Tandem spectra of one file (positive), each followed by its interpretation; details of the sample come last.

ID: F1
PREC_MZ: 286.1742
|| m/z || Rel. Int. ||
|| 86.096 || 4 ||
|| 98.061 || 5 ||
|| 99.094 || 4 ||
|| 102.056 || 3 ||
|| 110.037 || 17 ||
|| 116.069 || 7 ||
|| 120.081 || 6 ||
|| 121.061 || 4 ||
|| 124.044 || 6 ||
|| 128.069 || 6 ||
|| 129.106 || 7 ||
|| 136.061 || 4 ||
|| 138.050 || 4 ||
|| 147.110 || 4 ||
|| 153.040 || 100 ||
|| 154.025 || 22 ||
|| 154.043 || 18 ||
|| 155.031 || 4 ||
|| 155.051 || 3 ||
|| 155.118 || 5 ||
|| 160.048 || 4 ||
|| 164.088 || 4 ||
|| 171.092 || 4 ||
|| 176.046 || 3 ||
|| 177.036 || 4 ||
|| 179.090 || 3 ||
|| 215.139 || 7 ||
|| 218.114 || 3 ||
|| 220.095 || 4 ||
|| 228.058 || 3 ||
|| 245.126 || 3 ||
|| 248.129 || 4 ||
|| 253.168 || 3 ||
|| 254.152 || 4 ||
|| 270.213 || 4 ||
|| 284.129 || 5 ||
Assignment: Ion formula probably C13H24N3O4+. The call may need more than this one scan. Much of the strong signal is not assigned to this ion. Elutes at 1.2 min.

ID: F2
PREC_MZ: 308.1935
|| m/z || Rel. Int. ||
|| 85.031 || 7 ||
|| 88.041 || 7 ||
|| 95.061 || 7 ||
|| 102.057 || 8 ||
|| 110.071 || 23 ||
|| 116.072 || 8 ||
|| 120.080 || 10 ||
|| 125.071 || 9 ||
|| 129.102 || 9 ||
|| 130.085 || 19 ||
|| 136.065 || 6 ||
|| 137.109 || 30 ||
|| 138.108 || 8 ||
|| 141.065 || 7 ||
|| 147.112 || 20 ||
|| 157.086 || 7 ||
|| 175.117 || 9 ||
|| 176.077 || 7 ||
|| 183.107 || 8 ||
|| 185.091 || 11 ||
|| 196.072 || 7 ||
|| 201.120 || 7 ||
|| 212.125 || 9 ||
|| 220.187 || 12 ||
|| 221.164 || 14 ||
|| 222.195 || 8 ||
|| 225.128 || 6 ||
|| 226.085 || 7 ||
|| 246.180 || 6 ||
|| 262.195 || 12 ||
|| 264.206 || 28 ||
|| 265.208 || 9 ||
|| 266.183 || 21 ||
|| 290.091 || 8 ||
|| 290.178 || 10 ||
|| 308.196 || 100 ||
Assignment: Ion formula probably C16H26N3O3+. A better scan would help confirm this. Elutes at 2.4 min.

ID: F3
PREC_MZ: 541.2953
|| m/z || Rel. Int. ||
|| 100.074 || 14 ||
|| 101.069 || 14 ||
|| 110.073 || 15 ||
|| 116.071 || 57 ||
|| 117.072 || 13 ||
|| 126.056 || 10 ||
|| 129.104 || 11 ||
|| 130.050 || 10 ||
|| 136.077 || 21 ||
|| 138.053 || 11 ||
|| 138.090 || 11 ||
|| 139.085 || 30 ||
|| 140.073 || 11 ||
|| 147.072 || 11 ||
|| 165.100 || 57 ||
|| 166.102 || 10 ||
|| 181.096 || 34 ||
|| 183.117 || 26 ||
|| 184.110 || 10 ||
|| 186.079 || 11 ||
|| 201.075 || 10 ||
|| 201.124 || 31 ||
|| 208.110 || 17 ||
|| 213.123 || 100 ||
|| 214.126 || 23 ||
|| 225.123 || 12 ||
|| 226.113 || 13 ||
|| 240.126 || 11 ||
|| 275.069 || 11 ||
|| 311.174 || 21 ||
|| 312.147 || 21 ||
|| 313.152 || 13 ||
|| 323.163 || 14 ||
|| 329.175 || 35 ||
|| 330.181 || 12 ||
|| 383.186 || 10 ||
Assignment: Small ions: 130.050 C5H8NO3+, 129.104 C6H13N2O+, 116.071 C5H10NO2+. Elutes at 2.4 min.

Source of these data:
Organism: Mus musculus
Mass spectrometer: maXis 4G
Treatment: vehicle
Extract: methanol-water (7:3)
Material: caecum
Data set: Bile acids gavage experiment
Keywords: bile acids, mice
